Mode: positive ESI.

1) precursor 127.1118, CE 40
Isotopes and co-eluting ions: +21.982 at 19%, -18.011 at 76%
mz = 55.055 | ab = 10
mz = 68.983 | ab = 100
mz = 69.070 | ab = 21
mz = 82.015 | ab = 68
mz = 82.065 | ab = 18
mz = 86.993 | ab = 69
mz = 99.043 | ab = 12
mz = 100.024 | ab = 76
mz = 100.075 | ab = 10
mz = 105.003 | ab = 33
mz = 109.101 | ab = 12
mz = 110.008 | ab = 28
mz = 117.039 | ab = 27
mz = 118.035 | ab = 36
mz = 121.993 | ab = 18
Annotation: Tentative composition C8H15O+. This spectrum alone may not be enough to confirm it. Much of the strong signal is not assigned to this ion. RT 3.3 min.

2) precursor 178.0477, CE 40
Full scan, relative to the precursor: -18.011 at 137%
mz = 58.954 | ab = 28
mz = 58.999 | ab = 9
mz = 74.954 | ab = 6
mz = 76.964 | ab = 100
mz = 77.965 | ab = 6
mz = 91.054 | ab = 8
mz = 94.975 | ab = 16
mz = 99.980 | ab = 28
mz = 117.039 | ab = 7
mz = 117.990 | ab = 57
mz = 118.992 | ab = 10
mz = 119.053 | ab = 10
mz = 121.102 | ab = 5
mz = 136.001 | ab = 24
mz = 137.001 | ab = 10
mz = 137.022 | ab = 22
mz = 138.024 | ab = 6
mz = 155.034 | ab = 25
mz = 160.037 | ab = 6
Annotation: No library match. No formula scored well. Mass differences fit C3H6 to 136.001. RT 3.3 min.

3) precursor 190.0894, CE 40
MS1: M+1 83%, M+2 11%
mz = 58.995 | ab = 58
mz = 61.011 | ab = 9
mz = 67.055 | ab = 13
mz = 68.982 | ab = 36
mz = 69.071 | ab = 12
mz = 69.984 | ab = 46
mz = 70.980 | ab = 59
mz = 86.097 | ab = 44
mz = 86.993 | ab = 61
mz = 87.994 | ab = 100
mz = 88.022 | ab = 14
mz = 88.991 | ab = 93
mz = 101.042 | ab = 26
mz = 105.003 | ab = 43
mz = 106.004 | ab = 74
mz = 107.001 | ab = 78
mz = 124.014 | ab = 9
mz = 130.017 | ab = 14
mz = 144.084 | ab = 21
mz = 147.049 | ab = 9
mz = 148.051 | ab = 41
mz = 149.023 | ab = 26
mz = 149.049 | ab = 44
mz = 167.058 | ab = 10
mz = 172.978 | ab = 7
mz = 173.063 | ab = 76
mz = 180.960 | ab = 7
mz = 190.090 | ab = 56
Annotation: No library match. No formula scored well. Mass differences fit NH3 to 173.063, CH2O2 to 144.084. Small ions: 86.097 C5H12N+. Commonly read as 86.097 (leucine or isoleucine immonium), though other structures fit. RT 3.4 min.

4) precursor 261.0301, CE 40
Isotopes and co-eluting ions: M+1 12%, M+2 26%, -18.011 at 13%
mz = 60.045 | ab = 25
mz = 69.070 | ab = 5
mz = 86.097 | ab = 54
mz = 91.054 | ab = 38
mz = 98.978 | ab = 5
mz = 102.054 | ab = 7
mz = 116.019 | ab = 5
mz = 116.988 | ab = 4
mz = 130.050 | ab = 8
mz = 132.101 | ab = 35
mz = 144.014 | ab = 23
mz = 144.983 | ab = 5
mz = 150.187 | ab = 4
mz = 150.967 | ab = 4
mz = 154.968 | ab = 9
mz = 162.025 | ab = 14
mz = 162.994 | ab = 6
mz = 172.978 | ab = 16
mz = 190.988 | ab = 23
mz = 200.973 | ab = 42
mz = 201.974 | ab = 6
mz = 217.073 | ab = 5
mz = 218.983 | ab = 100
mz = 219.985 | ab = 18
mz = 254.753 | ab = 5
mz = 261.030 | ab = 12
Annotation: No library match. Tentative formulas, best first: C5H14N2O6PS+ (64% of fragment height). Mass differences fit C3H6 to 218.983. Small ions: 130.050 C5H8NO3+, 91.054 C7H7+, 60.045 C2H6NO+. Commonly read as 91.054 (benzyl or tropylium), though other structures fit. RT 3.4 min.

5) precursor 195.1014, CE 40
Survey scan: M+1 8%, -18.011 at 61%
mz = 75.044 | ab = 10 | id = C3H7O2+
mz = 76.040 | ab = 18
mz = 89.060 | ab = 8
mz = 91.054 | ab = 17 | id = C7H7+
mz = 92.058 | ab = 24
mz = 120.056 | ab = 8
mz = 121.065 | ab = 13 | id = C8H9O+ loss of C3H6O2
mz = 121.103 | ab = 6
mz = 131.018 | ab = 6
mz = 133.028 | ab = 6 | id = C8H5O2+ loss of C3H10O
mz = 133.065 | ab = 5 | id = C9H9O+ loss of C2H6O2
mz = 135.045 | ab = 8 | id = C8H7O2+ loss of C3H8O
mz = 136.047 | ab = 7
mz = 138.066 | ab = 10
mz = 153.014 | ab = 7
mz = 154.036 | ab = 6
mz = 161.095 | ab = 6
mz = 163.039 | ab = 100
mz = 163.075 | ab = 80 | id = C10H11O2+ loss of CH4O
mz = 164.043 | ab = 5
mz = 164.078 | ab = 8
mz = 177.091 | ab = 28 | id = C11H13O2+ loss of H2O
mz = 177.163 | ab = 7
Annotation: Ion C11H15O3+, likely [M+H]+ of C11H14O3; structure open. RT 3.4 min.
Possible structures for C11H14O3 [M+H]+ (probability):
  3,3-dimethoxy-1-phenylpropan-1-one, COC(CC(=O)c1ccccc1)OC, p=0.11
  1-[3-(dimethoxymethyl)phenyl]ethanone, COC(OC)c1cccc(C(C)=O)c1, p=0.05
  1-[4-(dimethoxymethyl)phenyl]ethanone, COC(OC)c1ccc(C(C)=O)cc1, p=0.03
  none of these, p=0.81

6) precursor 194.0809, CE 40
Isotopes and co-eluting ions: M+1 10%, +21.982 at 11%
mz = 76.040 | ab = 51 | id = C2H6NO2+
mz = 91.054 | ab = 100 | id = C7H7+ benzyl/tropylium
mz = 92.058 | ab = 6
mz = 135.044 | ab = 13 | id = C8H7O2+ loss of C2H5NO
mz = 163.039 | ab = 18 | id = C9H7O3+ loss of CH5N
mz = 163.076 | ab = 18
mz = 177.090 | ab = 6
Annotation: [M+H]+ of C10H11NO3, probably Phenylacetylglycine, O=C(O)CNC(=O)Cc1ccccc1. RT 3.4 min.
Possible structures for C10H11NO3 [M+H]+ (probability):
  Phenylacetylglycine, O=C(O)CNC(=O)Cc1ccccc1, p=0.83
  none of these, p=0.17

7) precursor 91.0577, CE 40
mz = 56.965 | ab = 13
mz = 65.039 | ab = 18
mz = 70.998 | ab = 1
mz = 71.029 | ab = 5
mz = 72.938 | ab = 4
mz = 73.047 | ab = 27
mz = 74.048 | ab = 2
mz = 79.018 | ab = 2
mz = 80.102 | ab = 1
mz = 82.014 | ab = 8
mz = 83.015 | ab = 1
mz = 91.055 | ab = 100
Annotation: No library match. No formula scored well. Mass differences fit H2O to 73.047. The spectrum may be mixed. RT 3.4 min.

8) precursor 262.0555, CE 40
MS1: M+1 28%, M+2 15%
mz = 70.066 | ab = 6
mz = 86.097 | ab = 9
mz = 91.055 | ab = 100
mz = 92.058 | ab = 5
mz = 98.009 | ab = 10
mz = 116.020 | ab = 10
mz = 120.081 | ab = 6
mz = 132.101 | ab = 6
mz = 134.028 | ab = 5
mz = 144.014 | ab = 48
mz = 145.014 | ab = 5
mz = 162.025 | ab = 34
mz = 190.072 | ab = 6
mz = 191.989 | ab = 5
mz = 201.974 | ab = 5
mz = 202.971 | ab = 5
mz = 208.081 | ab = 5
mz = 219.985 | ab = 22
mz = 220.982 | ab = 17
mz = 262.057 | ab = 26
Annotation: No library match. No formula scored well. Small ions: 91.055 C7H7+, 70.066 C4H8N+. Commonly read as 91.055 (benzyl or tropylium), though other structures fit. RT 3.4 min.

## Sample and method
Sample origin: Homo sapiens
Mass spectrometer: Thermo Q Exactive HF-X Orbitrap
Study design: Untargeted metabolomics of ferroptosis-resistant gastric cancer cells (SNU-668, Erastin-resistant) with ESRP1 knocked down by shRNA versus non-targeting control shRNA. The study asks how loss of ESRP1 changes cell metabolism.
Material: gastric cancer cells
Strain: SNU-668 Erastin-resistant
Method: positive ion mode
Genotype: non-targeting control shRNA
Sample: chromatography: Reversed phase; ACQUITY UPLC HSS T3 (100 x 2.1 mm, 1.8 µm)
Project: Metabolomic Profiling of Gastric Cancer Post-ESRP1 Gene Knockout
